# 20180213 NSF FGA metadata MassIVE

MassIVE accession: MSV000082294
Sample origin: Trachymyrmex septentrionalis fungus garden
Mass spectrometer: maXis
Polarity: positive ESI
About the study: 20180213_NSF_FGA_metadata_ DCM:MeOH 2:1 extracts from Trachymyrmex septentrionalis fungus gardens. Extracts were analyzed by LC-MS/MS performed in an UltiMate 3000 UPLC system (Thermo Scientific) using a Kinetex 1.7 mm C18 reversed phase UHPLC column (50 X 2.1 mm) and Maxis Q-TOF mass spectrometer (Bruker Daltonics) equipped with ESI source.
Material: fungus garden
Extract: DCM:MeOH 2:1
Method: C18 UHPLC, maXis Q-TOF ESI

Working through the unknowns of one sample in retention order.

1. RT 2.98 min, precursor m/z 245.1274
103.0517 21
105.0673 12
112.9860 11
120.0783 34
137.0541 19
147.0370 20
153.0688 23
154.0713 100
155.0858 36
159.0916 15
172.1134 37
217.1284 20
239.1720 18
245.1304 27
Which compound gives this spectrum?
Fragment formulas: 159.0916 C10H11N2+, 155.0858 C12H11+, 153.0688 C12H9+. Likely formula C14H16N2O2 ([M+H]+, ion C14H17N2O2+). Some main peaks are unassigned, so the spectrum may be mixed.

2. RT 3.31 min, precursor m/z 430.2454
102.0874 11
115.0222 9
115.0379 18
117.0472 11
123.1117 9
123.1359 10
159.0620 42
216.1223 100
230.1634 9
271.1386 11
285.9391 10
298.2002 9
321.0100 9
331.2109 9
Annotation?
[M+H]+ of C21H35NO8, probably COC(=O)CCC(=O)OCCN1C(C)(C)CC(OC(=O)CCC(=O)OC)CC1(C)C. This scan alone may not settle the call. Estimated probability 0.72.
Structure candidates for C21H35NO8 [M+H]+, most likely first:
COC(=O)CCC(=O)OCCN1C(C)(C)CC(OC(=O)CCC(=O)OC)CC1(C)C, p=0.72
other, p=0.28

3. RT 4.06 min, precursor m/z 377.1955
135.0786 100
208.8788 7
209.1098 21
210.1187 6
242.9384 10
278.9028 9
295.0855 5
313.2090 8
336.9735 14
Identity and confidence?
Tentative composition C21H29O6+. This scan alone may not settle the call. Some main peaks are unassigned, so the spectrum may be mixed.

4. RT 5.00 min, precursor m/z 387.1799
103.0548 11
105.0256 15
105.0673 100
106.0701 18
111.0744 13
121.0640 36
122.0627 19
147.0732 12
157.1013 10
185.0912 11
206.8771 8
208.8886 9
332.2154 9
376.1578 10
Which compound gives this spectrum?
Tentative composition C22H27O6+. Some main peaks are unassigned, so the spectrum may be mixed.

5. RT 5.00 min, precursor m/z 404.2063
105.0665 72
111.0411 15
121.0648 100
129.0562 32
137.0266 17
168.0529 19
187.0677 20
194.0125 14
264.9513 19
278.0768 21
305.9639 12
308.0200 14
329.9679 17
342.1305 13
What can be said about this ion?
Tentative composition C22H30NO6+. This scan alone may not settle the call. Some main peaks are unassigned, so the spectrum may be mixed.

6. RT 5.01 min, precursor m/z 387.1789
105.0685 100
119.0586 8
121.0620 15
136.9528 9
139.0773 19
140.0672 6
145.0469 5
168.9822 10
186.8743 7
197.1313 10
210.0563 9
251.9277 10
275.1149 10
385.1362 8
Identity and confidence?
[M+H]+ of C22H26O6, probably Cc1ccc(C2OC3COC(c4ccc(C)cc4)OC3C(C(O)CO)O2)cc1. Estimated probability 0.70.
Structure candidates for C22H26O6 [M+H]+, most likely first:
Cc1ccc(C2OC3COC(c4ccc(C)cc4)OC3C(C(O)CO)O2)cc1, p=0.70
other, p=0.30

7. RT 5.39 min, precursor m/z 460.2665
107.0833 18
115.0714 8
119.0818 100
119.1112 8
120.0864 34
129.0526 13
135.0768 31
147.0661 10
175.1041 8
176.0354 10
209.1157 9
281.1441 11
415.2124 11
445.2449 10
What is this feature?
Ion formula C26H38NO6+; adduct and structure open. This scan alone may not settle the call. Some main peaks are unassigned, so the spectrum may be mixed.

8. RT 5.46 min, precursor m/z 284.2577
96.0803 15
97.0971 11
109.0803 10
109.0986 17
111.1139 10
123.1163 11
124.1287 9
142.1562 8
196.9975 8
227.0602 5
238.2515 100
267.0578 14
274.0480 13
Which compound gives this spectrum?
Likely formula C17H33NO2 ([M+H]+, ion C17H34NO2+). Estimated probability 0.89.

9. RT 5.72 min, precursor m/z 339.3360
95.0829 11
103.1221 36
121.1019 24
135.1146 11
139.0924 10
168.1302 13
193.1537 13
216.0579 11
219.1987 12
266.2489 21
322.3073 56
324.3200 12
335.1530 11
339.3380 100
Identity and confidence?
Likely formula C21H42N2O ([M+H]+, ion C21H43N2O+).

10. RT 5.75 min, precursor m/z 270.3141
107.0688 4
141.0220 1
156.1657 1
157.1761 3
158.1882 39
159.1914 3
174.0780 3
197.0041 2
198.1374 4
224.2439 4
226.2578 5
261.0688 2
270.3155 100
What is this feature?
Ion formula C18H40N+; adduct and structure open. This scan alone may not settle the call.

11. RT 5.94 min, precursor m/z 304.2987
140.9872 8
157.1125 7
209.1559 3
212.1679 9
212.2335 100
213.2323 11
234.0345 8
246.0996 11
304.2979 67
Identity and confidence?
Tentative composition C21H38N+. Some main peaks are unassigned, so the spectrum may be mixed.

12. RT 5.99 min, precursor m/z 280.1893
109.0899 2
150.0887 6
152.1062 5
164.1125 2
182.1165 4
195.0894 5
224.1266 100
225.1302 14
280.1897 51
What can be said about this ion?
Likely formula C16H25NO3 ([M+H]+, ion C16H26NO3+). This scan alone may not settle the call. Estimated probability 0.80.
Structure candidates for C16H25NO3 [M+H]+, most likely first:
Axomadol, COc1cccc(C2(O)CC(O)CCC2CN(C)C)c1, p=0.13
other, p=0.87

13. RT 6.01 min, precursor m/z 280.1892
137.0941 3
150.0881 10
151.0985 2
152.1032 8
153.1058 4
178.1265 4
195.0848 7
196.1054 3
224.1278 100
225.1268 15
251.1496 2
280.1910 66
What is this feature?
Likely formula C16H25NO3 ([M+H]+, ion C16H26NO3+). This scan alone may not settle the call. Estimated probability 0.80.
Structure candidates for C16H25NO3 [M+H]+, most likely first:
Axomadol, COc1cccc(C2(O)CC(O)CCC2CN(C)C)c1, p=0.13
other, p=0.87

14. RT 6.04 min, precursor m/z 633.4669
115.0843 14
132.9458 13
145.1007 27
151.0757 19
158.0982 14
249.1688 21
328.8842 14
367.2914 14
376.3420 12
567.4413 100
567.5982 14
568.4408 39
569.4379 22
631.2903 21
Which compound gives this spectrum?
Low-mass fragments fit 145.1007 C11H13+.

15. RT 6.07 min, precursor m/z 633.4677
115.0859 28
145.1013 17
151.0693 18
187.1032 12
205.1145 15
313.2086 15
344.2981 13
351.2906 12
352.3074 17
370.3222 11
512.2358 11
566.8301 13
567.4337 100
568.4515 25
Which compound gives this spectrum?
Low-mass fragments fit 145.1013 C11H13+, 115.0859 C5H11N2O+.

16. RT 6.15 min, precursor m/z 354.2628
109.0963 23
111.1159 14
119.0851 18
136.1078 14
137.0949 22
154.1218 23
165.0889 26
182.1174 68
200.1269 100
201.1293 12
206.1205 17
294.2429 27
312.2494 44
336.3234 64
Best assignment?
Assigned ions: 294.2429 C18H32NO2+, 200.1269 C10H18NO3+, 182.1174 C10H16NO2+, 154.1218 C9H16NO+, 137.0949 C9H13O+, 119.0851 C9H11+. Likely formula C20H35NO4 ([M+H]+, ion C20H36NO4+). Estimated probability 0.77.

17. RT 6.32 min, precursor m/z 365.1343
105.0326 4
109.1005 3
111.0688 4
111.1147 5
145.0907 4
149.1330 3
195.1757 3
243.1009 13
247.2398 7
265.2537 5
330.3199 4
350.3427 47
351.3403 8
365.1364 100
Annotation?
Ion formula C20H22NaO5+; adduct and structure open. This ion alone may not settle the call.

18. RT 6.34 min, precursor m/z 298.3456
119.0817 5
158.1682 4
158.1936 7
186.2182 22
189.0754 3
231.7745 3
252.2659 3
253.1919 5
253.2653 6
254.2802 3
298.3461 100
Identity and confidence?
Tentative composition C20H44N+.

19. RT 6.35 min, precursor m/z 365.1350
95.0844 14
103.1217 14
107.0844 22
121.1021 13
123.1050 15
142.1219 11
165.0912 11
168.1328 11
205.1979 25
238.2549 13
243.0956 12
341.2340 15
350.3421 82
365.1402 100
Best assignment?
Low-mass fragments fit 121.1021 C9H13+, 103.1217 C5H15N2+.

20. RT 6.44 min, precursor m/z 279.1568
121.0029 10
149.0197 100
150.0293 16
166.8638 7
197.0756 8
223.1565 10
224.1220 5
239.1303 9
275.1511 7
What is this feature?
Ion formula C16H23O4+; adduct and structure open. This scan alone may not settle the call. Some main peaks are unassigned, so the spectrum may be mixed.

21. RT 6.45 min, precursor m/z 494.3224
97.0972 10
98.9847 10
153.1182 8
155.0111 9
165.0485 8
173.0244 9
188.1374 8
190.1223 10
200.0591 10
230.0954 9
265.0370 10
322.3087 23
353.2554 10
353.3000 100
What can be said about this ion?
Ion formula C24H49NO7P+; adduct and structure open.

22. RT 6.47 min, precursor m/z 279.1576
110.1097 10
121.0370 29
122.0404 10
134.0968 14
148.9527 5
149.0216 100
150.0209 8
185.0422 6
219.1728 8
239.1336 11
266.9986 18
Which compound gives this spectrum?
Tentative composition C16H23O4+. Class: Benzene and substituted derivatives. Estimated probability 0.66.
Structure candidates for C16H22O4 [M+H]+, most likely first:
Octyl hydrogen phthalate, CCCCCCCCOC(=O)c1ccccc1C(=O)O, p=0.17
other, p=0.83

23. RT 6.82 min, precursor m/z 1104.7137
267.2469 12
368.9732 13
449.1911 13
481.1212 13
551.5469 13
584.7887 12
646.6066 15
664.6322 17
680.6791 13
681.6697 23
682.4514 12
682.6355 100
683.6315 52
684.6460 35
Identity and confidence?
Tentative composition C54H107NO19P+. Estimated probability 0.58.
Structure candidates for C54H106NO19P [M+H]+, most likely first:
MIPC-D (C24), CCCCCCCCCCCCCCCCCCCCCC(O)C(O)C(=O)NC(COP(=O)(O)OC1C(O)C(O)C(O)C(O)C1OC1OC(CO)C(O)C(O)C1O)C(O)C(O)CCCCCCCCCCCCCC, p=0.29
other, p=0.71

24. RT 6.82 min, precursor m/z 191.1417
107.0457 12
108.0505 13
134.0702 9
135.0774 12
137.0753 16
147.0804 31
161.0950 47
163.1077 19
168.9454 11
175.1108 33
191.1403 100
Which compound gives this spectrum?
Candidate ion formulas, none certain: C13H19O+ 0.39.

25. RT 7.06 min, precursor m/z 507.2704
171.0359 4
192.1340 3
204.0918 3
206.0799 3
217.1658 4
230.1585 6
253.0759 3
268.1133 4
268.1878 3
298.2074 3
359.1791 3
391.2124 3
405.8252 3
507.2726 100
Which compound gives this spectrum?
Tentative composition C29H40NaO6+. This ion alone may not settle the call.

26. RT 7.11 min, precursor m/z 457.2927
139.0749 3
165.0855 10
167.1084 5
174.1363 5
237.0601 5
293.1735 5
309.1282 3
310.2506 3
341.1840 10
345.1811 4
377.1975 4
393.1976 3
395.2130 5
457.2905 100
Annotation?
Tentative composition C28H41O5+. This scan alone may not settle the call.

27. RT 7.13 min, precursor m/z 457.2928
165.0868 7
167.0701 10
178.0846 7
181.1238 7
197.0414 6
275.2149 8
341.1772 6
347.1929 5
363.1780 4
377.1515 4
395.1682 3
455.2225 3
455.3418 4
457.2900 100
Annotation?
Tentative composition C28H41O5+. This scan alone may not settle the call.

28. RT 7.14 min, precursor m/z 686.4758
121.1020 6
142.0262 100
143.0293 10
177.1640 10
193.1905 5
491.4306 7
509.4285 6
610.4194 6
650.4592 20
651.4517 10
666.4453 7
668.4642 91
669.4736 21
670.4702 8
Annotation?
Candidate ion formulas, none certain: C36H68N3O7S+ 0.37. Mass differences fit H2O to 668.4642. Low-mass fragments fit 121.1020 C9H13+.

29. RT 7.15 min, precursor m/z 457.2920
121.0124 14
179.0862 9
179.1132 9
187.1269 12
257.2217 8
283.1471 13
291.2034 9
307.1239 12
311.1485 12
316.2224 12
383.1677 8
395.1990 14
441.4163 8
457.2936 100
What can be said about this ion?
Tentative composition C28H41O5+. This scan alone may not settle the call.
